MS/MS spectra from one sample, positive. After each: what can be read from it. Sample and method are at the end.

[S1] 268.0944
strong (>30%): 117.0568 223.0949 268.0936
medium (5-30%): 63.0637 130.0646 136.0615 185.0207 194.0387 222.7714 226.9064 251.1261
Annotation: Ion formula C14H15NNaO3+; adduct and structure open. Another ion of the same compound would help confirm this. Retention time: 2.9 min.

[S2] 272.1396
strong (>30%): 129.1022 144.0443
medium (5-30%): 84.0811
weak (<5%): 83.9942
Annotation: Tentative composition C15H18N3O2+. Class: Indoles and derivatives. Estimated probability 0.72. Retention time: 3.1 min.
Peak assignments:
84.0811: C5H10N+
129.1022: C6H13N2O+
144.0443: C9H6NO+
Candidates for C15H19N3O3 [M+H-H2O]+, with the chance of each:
0.30 N-[6-(hydroxyamino)-6-oxohexyl]-1H-indole-2-carboxamide, O=C(CCCCCNC(=O)c1cc2ccccc2[nH]1)NO
0.70 not listed

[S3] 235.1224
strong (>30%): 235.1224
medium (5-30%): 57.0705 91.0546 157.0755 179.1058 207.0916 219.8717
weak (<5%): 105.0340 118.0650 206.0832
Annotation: Tentative composition C16H15N2+. Estimated probability 0.68. Retention time: 3.2 min.
Peak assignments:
57.0705: C4H9+
91.0546: C7H7+
118.0650: C8H8N+
157.0755: C10H9N2+
206.0832: C14H10N2+•
207.0916: C14H11N2+
235.1224: C16H15N2+ precursor

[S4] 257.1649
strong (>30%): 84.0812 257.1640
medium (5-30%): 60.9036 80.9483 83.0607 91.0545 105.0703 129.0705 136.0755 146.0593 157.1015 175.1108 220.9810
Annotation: Likely formula C16H20N2O ([M+H]+, ion C16H21N2O+). Estimated probability 0.71. Retention time: 3.2 min.
Peak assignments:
83.0607: C4H7N2+
84.0812: C5H10N+
91.0545: C7H7+
105.0703: C8H9+
129.0705: C10H9+
136.0755: C8H10NO+
146.0593: C9H8NO+
157.1015: C12H13+
257.1640: C16H21N2O+ precursor

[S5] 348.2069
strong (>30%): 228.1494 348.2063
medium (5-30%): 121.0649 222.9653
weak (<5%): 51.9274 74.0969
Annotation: Likely formula C22H25N3O ([M+H]+, ion C22H26N3O+). Estimated probability 0.77. Retention time: 3.3 min.
Peak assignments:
74.0969: C4H12N+
121.0649: C8H9O+
228.1494: C14H18N3+
348.2063: C22H26N3O+ precursor
Candidates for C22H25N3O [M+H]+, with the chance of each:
0.21 2-[[bis(2-pyridin-2-ylethyl)amino]methyl]-4-methylphenol, Cc1ccc(O)c(CN(CCc2ccccn2)CCc2ccccn2)c1
0.79 not listed

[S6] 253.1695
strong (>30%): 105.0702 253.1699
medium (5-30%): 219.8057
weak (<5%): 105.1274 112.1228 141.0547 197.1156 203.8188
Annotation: Tentative composition C17H21N2+. Estimated probability 0.74. Retention time: 3.6 min.
Peak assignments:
105.0702: C8H9+
253.1699: C17H21N2+ precursor

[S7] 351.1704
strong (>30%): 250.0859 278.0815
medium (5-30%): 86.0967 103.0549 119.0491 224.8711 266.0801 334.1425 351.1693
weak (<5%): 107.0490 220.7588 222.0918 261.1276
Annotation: Likely formula C21H22N2O3 ([M+H]+, ion C21H23N2O3+). Estimated probability 0.82. Retention time: 3.6 min.
Peak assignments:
86.0967: C5H12N+
103.0549: C8H7+
119.0491: C8H7O+
222.0918: C15H12NO+
250.0859: C16H12NO2+
278.0815: C17H12NO3+
351.1693: C21H23N2O3+ precursor

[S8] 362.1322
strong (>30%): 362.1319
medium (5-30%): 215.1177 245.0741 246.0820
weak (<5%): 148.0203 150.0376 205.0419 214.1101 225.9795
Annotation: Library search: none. Candidate ion formulas, none certain: C21H20N3OS+, score 0.86. Top candidate: [M+H]+ of C21H19N3OS. If C21H20N3OS+: main product ions: 245.0741 C13H13N2OS+, 215.1177 C13H15N2O+, 150.0376 C8H8NS+. Retention time: 3.7 min.

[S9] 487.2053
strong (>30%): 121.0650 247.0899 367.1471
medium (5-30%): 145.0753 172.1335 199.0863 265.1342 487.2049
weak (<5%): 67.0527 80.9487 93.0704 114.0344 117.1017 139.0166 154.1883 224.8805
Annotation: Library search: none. Candidate ion formulas, none certain: C29H31N2O3S+, score 0.42; C23H32N2NaO8+, score 0.38. By mass alone: 172.1335 C9H18NO2+, 121.0650 C8H9O+. Retention time: 4.0 min.

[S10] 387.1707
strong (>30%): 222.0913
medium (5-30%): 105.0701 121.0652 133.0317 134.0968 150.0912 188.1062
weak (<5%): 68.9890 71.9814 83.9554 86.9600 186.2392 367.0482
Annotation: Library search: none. Formula: undetermined. By mass alone: 150.0912 C9H12NO+, 134.0968 C9H12N+, 121.0652 C8H9O+, 105.0701 C8H9+. Retention time: 4.1 min.

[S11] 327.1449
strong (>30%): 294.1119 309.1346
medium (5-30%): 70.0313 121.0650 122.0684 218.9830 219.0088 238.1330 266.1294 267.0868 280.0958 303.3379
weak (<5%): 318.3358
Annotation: Tentative composition C17H19N4O3+. Estimated probability 0.85. Retention time: 4.3 min.
Peak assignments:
121.0650: C8H9O+
266.1294: C16H16N3O+
294.1119: C16H14N4O2+•
309.1346: C17H17N4O2+

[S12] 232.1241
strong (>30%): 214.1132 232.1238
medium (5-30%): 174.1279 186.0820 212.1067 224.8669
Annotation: Tentative composition C14H16NO2+. What was isolated is the M+2 isotope of that ion. Retention time: 4.3 min.

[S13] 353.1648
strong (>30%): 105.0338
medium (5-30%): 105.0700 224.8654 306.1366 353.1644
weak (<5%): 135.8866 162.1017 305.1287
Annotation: Tentative composition C24H21N2O+. Estimated probability 0.64. Retention time: 4.5 min.
Peak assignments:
105.0338: C7H5O+
105.0700: C8H9+
353.1644: C24H21N2O+ precursor

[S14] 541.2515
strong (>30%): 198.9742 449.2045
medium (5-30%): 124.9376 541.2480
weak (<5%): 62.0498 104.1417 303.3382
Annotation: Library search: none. Candidate ion formulas, none certain: C27H38N2NaO8+, score 0.14. Retention time: 5.6 min.

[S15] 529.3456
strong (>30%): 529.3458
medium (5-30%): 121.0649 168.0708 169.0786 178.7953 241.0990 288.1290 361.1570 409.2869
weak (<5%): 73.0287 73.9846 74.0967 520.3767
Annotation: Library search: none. Formula: undetermined. By mass alone: 121.0649 C8H9O+, 74.0967 C4H12N+, 73.0287 C3H5O2+. Retention time: 5.9 min.

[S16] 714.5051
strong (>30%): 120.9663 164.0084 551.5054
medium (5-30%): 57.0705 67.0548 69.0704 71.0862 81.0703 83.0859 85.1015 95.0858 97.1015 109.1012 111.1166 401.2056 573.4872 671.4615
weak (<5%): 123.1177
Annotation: Ion formula C37H74NNaO8P+; adduct and structure open. Class: Glycerophospholipids. Estimated probability 0.98. Retention time: 6.0 min.
Peak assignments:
57.0705: C4H9+
67.0548: C5H7+
69.0704: C5H9+
71.0862: C5H11+
81.0703: C6H9+
83.0859: C6H11+
85.1015: C6H13+
95.0858: C7H11+
97.1015: C7H13+
109.1012: C8H13+
111.1166: C8H15+
123.1177: C9H15+
164.0084: C2H8NNaO4P+
401.2056: C18H35NaO6P+
551.5054: C35H67O4+
573.4872: C35H66NaO4+
671.4615: C35H69NaO8P+

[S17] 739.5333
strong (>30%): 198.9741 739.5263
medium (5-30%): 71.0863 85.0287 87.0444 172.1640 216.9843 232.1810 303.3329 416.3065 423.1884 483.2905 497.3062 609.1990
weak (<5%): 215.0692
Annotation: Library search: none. Formula: undetermined. By mass alone: 87.0444 C4H7O2+, 85.0287 C4H5O2+. Retention time: 6.7 min.

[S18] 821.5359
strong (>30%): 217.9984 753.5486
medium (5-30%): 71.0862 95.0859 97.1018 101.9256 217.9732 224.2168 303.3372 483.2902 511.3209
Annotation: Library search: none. Formula: undetermined. By mass alone: 97.1018 C7H13+, 95.0859 C7H11+, 71.0862 C5H11+. Retention time: 7.4 min.

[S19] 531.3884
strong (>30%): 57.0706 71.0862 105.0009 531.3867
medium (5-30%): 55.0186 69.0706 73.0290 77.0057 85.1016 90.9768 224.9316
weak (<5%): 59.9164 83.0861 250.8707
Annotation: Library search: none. Formula: undetermined. By mass alone: 85.1016 C6H13+, 73.0290 C3H5O2+, 71.0862 C5H11+. Retention time: 7.5 min.

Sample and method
Source: Escherichia coli
Instrument: Q Exactive HF
Preparation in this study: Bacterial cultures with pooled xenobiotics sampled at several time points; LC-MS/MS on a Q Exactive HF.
Run details: time: time point 9; method: Q Exactive HF; treatment: control (no xenobiotics)
Project: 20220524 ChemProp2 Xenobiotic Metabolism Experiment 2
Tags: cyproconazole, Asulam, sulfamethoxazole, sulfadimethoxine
